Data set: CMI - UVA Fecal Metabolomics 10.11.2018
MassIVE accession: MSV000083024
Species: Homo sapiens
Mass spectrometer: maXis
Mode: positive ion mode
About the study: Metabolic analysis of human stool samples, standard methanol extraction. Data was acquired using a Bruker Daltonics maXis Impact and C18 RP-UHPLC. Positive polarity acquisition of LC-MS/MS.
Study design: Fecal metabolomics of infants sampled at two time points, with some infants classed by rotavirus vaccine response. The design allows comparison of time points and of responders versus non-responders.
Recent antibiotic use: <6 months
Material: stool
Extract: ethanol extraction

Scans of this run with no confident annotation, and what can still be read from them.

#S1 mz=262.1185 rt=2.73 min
262.1185: 81% "precursor"
255.0264: 4%
244.0967: 6%
244.0643: 5%
226.1441: 10%
221.0401: 5%
215.1497: 9%
214.1424: 5%
203.0756: 5%
169.0482: 4%
150.0615: 11%
149.0586: 87%
148.0494: 10%
147.0490: 9%
146.0451: 53%
141.0921: 5%
140.0810: 19% "C6H10N3O+"
136.0763: 5% "C8H10NO+"
130.0496: 23% "C5H8NO3+"
129.0670: 4%
126.0558: 5% "C6H8NO2+"
124.1125: 4%
121.0784: 7%
120.0808: 69% "C8H10N+"
118.0482: 11%
116.0714: 73% "C5H10NO2+"
106.0362: 9%
105.0325: 100% "C7H5O+"
102.0565: 4%
100.0384: 34% "C4H6NO2+"
99.0795: 4% "C6H11O+"
95.0500: 6% "C6H7O+"
91.0535: 8% "C7H7+"
86.0949: 4%
81.1033: 5%
77.0380: 6% "C6H5+"
Ion C13H16N3O3+, likely [M+H]+ of C13H15N3O3; structure open. (p = 0.79)

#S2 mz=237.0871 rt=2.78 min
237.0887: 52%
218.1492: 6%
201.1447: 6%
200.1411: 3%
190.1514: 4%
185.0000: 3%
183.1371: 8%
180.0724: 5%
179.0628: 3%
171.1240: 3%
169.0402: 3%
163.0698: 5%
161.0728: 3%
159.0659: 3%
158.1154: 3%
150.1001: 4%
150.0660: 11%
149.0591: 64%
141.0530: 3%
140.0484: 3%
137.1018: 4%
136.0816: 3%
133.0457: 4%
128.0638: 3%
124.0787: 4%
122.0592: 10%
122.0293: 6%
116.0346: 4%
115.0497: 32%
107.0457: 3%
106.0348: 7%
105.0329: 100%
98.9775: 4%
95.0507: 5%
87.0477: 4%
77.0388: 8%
Formula candidates: C11H13N2O4+ (score 0.70, explains 44%). Top candidate: [M+H]+ of C11H12N2O4. Under C11H13N2O4+: main product ions: 149.0591 C9H9O2+, 122.0592 C7H8NO+, 115.0497 C4H7N2O2+, 105.0329 C7H5O+, 77.0388 C6H5+.

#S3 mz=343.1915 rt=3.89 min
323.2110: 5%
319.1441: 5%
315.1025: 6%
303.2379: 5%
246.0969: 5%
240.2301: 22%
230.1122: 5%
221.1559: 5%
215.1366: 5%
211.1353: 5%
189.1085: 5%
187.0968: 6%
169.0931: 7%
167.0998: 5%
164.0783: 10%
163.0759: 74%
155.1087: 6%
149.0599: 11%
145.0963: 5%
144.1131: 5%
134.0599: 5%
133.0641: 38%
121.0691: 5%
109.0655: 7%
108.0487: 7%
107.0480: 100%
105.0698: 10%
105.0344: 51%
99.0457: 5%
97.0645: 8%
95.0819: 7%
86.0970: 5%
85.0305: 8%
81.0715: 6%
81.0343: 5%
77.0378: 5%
Fragments with one fitting formula: 105.0698 C8H9+, 97.0645 C6H9O+.

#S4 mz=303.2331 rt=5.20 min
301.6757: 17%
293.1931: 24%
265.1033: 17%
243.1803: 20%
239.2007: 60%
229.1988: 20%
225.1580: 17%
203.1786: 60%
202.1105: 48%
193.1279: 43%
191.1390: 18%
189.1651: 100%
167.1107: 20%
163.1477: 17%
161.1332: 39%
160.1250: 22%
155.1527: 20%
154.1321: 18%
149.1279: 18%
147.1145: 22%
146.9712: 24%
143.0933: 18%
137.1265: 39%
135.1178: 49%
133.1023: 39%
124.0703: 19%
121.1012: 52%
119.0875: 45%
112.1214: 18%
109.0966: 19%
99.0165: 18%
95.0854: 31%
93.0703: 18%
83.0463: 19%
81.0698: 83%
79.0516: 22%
Fragments with one fitting formula: 163.1477 C12H19+, 121.1012 C9H13+, 95.0854 C7H11+, 81.0698 C6H9+.

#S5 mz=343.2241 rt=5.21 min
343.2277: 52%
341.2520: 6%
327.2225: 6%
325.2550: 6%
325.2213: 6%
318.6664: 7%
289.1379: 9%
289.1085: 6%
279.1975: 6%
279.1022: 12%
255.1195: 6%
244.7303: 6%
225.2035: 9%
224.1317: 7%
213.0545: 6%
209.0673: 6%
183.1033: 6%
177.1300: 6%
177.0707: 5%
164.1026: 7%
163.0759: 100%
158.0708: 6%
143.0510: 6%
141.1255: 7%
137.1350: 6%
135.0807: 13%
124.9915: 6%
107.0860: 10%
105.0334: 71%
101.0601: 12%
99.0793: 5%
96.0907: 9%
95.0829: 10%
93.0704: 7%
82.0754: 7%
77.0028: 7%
Fragments with one fitting formula: 158.0708 C9H8N3+, 135.0807 C9H11O+, 101.0601 C5H9O2+.

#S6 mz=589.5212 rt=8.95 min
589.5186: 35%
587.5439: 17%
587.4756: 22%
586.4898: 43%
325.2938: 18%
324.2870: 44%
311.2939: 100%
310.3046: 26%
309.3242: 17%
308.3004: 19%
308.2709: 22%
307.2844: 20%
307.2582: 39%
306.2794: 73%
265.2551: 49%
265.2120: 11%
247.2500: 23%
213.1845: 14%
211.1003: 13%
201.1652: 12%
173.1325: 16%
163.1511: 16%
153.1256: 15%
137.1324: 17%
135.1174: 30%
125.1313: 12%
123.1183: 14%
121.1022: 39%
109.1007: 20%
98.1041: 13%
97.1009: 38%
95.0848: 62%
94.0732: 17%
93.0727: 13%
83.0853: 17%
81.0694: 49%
Best ion formula, uncertain: C38H69O4+. This scan alone may not settle the call.

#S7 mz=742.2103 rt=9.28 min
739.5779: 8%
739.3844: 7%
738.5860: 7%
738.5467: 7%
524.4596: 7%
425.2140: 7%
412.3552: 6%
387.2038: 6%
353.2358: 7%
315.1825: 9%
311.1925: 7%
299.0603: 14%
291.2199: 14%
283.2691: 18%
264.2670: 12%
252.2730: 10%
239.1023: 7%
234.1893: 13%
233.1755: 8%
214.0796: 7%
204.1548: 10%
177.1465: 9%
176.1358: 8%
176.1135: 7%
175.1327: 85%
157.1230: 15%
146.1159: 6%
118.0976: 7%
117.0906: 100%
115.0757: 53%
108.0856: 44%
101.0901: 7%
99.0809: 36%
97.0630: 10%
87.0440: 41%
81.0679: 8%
Fragments with one fitting formula: 118.0976 C4H12N3O+, 117.0906 C6H13O2+, 115.0757 C6H11O2+, 87.0440 C4H7O2+.

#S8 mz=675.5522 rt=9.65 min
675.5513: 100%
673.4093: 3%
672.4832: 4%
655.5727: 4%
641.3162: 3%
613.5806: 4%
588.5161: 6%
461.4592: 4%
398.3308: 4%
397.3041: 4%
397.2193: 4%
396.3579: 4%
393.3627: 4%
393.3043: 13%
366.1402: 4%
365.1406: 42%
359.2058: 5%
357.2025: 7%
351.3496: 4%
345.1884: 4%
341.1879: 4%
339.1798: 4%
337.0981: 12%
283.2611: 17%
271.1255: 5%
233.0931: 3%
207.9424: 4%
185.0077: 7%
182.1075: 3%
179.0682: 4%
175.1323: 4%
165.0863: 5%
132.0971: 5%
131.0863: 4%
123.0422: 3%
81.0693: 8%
No annotation.

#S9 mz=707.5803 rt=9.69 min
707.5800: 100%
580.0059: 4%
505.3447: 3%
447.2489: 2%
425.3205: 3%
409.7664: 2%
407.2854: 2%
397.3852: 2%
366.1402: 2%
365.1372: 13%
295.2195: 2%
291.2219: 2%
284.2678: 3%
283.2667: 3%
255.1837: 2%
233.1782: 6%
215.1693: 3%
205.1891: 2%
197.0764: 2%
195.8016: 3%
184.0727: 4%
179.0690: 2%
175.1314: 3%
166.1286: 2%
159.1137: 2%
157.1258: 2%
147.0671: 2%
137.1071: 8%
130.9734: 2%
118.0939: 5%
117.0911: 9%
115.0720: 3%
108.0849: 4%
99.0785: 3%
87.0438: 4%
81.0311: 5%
Fragments with one fitting formula: 137.1071 C8H13N2+, 117.0911 C6H13O2+, 87.0438 C4H7O2+.
